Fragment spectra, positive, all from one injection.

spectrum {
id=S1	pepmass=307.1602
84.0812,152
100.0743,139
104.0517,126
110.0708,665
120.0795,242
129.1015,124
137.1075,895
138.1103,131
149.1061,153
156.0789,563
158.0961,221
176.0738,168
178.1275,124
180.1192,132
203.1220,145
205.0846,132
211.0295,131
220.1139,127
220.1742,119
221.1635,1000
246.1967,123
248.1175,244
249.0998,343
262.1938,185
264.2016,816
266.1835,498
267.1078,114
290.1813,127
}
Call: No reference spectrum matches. No confident formula. Low-mass fragments fit 158.0961 C11H12N+, 137.1075 C8H13N2+, 110.0708 C5H8N3+, 84.0812 C5H10N+. Retention time: 153 s.

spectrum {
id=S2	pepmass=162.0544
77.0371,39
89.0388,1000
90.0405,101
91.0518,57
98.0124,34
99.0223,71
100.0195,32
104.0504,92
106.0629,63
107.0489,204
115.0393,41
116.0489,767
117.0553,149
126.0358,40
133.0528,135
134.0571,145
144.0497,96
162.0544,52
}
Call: Likely formula C9H7NO2 ([M+H]+, ion C9H8NO2+). Class: Quinolines and derivatives. A better scan would help confirm this. Retention time: 171 s.
Candidates for C9H7NO2 [M+H]+, with the chance of each: 2,8-Quinolinediol, O=c1ccc2cccc(O)c2[nH]1 12%; quinoline-2,6-diol, Oc1ccc2nc(O)ccc2c1 4%; Quinoline-4,8-diol, Oc1ccnc2c(O)cccc12 4%; something else 80%
Assigned peaks: 89.0388 C7H5+ (loss of C2H3NO2); 104.0504 C7H6N+ (loss of C2H2O2); 107.0489 C7H7O+ (loss of C2HNO); 116.0489 C8H6N+ (loss of CH2O2); 133.0528 C8H7NO+•; 162.0544 precursor

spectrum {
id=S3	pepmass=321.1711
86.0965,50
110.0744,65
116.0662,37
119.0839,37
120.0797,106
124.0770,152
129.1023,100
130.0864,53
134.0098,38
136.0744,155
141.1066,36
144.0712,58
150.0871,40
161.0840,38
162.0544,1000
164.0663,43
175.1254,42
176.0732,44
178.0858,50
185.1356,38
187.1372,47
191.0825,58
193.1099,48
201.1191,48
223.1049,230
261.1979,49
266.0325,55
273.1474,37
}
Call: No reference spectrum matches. No confident formula. Low-mass fragments fit 129.1023 C6H13N2O+, 86.0965 C5H12N+. Retention time: 192 s.

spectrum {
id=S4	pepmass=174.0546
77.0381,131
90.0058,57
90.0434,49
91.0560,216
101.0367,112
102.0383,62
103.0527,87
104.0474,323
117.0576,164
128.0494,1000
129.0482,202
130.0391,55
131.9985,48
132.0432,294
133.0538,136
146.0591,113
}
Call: Tentatively (2-oxo-2,3-dihydro-1H-indol-3-yl)acetic acid, O=C(O)CC1C(O)=Nc2ccccc21 (C10H9NO3, [M+H-H2O]+). Another ion of the same compound would help confirm this. Retention time: 193 s.
Assigned peaks: 77.0381 C6H5+ (loss of C4H3NO2); 117.0576 C8H7N+•; 128.0494 C9H6N+ (loss of CH2O2); 132.0432 C8H6NO+ (loss of C2H2O); 146.0591 C9H8NO+ (loss of CO)

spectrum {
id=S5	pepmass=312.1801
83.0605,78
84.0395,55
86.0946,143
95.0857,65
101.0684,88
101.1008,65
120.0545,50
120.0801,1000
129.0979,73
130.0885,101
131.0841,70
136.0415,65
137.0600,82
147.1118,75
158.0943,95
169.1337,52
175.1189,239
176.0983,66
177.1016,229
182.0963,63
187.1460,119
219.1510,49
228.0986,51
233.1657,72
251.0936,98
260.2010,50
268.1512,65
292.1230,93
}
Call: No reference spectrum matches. Ranked ion formulas (unconfirmed): C16H26NO5+ (score 0.10, explains 27%). Low-mass fragments fit 169.1337 C9H17N2O+, 147.1118 C6H15N2O2+, 120.0801 C8H10N+, 95.0857 C7H11+, 83.0605 C4H7N2+. Retention time: 195 s.

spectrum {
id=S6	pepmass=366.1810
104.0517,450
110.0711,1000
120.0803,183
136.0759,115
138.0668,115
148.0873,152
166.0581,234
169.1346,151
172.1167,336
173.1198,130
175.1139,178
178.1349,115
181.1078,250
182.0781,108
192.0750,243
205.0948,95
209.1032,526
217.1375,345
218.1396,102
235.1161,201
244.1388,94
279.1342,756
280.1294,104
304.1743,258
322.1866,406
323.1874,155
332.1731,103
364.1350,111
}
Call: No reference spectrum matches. No confident formula. Low-mass fragments fit 136.0759 C8H10NO+, 120.0803 C8H10N+. Retention time: 202 s.

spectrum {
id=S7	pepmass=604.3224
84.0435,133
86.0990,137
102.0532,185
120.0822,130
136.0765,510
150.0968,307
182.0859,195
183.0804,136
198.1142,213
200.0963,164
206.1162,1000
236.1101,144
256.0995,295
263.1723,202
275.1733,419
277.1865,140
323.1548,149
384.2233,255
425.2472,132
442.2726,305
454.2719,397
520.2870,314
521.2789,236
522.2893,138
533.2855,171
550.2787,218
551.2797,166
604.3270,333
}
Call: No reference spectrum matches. No confident formula. Neutral losses: C6H10O5 to 442.2726. Low-mass fragments fit 84.0435 C4H6NO+. Retention time: 209 s.

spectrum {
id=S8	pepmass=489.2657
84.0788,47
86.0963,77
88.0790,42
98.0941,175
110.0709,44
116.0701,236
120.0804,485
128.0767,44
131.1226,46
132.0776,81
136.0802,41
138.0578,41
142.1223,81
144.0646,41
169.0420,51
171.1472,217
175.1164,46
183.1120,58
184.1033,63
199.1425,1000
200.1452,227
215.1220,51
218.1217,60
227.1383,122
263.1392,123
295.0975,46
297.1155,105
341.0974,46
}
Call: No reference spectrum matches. No confident formula. Low-mass fragments fit 120.0804 C8H10N+, 116.0701 C5H10NO2+, 86.0963 C5H12N+. Retention time: 215 s.

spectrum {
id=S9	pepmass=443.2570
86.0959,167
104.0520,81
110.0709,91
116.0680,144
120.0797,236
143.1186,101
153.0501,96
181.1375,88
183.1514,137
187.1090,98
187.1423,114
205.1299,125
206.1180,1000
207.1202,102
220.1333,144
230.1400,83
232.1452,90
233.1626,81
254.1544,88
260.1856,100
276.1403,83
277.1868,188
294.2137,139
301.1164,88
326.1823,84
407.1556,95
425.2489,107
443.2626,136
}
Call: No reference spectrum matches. No confident formula. Low-mass fragments fit 143.1186 C7H15N2O+, 110.0709 C5H8N3+, 86.0959 C5H12N+. Retention time: 218 s.

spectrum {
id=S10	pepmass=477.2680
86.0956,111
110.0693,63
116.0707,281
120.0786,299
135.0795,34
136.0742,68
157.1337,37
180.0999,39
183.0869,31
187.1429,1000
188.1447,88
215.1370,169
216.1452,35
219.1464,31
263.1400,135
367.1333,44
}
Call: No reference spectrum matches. No confident formula. Low-mass fragments fit 116.0707 C5H10NO2+, 86.0956 C5H12N+. Retention time: 230 s.

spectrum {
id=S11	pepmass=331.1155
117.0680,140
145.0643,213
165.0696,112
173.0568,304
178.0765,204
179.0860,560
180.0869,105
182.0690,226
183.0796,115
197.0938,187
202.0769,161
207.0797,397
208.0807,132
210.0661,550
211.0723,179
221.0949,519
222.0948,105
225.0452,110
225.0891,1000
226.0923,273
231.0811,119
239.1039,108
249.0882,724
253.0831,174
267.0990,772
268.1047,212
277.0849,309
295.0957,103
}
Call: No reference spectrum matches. No confident formula. Neutral losses: 2 H2O to 295.0957, 3 H2O to 277.0849, CH2O2 + H2O to 267.0990. Retention time: 245 s.

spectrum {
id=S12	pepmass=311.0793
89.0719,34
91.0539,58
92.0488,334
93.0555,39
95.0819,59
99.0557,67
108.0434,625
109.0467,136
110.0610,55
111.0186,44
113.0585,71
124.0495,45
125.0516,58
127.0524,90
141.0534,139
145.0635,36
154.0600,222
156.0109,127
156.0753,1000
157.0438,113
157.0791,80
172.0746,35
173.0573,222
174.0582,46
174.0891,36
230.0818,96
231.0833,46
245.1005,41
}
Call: The ion is C12H15N4O4S+. Class: Benzene and substituted derivatives. A better scan would help confirm this. Retention time: 255 s.
Assigned peaks: 91.0539 C7H7+; 92.0488 C6H6N+; 99.0557 C4H7N2O+; 108.0434 C6H6NO+; 111.0186 C4H3N2O2+; 124.0495 C5H6N3O+; 154.0600 C6H8N3O2+; 156.0109 C6H6NO2S+; 157.0438 C6H9N2OS+; 173.0573 C9H7N3O+•

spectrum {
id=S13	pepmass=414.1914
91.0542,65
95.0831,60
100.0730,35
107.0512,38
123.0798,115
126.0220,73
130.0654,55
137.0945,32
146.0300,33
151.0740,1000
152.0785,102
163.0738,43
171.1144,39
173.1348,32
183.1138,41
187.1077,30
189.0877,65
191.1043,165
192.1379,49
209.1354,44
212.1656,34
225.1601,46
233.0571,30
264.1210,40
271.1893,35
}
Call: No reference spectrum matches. No confident formula. Low-mass fragments fit 130.0654 C9H8N+, 91.0542 C7H7+. Retention time: 264 s.

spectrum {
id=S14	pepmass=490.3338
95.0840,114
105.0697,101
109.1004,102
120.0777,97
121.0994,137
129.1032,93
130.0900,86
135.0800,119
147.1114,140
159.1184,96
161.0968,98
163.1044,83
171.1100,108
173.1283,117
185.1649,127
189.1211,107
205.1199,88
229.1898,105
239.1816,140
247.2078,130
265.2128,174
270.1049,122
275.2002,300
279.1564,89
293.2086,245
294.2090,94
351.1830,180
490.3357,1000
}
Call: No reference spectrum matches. No confident formula. Low-mass fragments fit 109.1004 C8H13+, 105.0697 C8H9+. Retention time: 267 s.

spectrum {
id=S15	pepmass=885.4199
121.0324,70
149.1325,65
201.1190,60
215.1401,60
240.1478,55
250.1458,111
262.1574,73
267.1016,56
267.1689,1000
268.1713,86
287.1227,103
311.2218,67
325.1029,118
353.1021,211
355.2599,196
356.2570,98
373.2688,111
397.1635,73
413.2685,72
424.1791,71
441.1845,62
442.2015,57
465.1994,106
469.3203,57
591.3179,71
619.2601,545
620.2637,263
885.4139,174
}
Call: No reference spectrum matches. No confident formula. Low-mass fragments fit 149.1325 C11H17+. Retention time: 285 s.

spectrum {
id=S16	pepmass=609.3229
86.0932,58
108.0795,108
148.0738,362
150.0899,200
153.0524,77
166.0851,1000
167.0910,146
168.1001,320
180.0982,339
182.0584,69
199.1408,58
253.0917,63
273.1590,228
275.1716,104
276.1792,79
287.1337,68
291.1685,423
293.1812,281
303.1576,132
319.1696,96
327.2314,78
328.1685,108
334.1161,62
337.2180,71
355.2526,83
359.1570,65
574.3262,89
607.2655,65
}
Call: Likely formula C33H44N4O7 ([M+H]+, ion C33H45N4O7+). Class: Tetrapyrroles and derivatives. Retention time: 297 s.
Candidates for C33H44N4O7 [M+H]+, with the chance of each: CCC1=C(C)C(Cc2[nH]c(Cc3[nH]c(CC4NC(=O)C(C)=C4CCO)c(C)c3CCC(=O)O)c(CCC(=O)O)c2C)NC1=O 10%; something else 90%
Assigned peaks: 150.0899 C7H10N4+•; 166.0851 C9H12NO2+; 168.1001 C7H12N4O+•; 180.0982 C5H14N3O4+; 253.0917 C10H13N4O4+; 273.1590 C16H21N2O2+; 275.1716 C11H23N4O4+; 276.1792 C13H26NO5+; 287.1337 C11H19N4O5+; 291.1685 C16H23N2O3+; 293.1812 C11H25N4O5+; 303.1576 C18H23O4+; 319.1696 C22H23O2+; 327.2314 C22H31O2+; 328.1685 C23H22NO+; 355.2526 C14H35N4O6+; 359.1570 C14H23N4O7+

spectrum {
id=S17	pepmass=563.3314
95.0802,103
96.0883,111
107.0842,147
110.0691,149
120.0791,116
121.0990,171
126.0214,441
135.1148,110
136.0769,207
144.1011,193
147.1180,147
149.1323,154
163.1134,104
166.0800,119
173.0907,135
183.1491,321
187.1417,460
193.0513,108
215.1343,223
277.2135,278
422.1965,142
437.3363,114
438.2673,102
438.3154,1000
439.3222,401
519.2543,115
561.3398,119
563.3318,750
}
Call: Best ion formula, uncertain: C27H51N2O8S+. A better scan would help confirm this. Retention time: 306 s.
Assigned peaks: 126.0214 C2H8NO3S+; 144.1011 C7H14NO2+; 149.1323 C11H17+; 166.0800 C10H14S+•; 183.1491 C10H19N2O+; 193.0513 C13H7NO+•; 277.2135 C13H29N2O4+; 437.3363 C25H45N2O4+; 438.2673 C24H40NO4S+; 563.3318 precursor

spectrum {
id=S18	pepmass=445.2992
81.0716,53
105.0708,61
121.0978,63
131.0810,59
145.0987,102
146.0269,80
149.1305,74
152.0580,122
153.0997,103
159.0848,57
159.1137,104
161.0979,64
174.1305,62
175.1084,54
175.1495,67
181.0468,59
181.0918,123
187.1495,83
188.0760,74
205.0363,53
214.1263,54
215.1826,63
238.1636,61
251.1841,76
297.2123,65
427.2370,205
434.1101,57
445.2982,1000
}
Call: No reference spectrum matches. No confident formula. Low-mass fragments fit 131.0810 C5H11N2O2+. Retention time: 317 s.

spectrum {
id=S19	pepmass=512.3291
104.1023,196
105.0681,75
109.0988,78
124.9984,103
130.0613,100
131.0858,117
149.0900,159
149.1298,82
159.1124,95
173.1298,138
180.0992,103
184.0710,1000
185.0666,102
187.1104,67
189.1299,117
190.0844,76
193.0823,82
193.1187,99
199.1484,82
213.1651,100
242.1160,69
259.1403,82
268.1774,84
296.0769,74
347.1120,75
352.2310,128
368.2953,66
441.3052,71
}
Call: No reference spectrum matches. No confident formula. Low-mass fragments fit 131.0858 C10H11+. Retention time: 332 s.

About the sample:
Organism or sample type: Mus musculus
Acquired on: maXis
Preparation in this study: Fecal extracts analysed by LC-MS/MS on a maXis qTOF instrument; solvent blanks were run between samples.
Material: feces
Treatment: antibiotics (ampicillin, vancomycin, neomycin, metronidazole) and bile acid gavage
Method: maXis qTOF, LC-MS/MS
Time: before antibiotics
Data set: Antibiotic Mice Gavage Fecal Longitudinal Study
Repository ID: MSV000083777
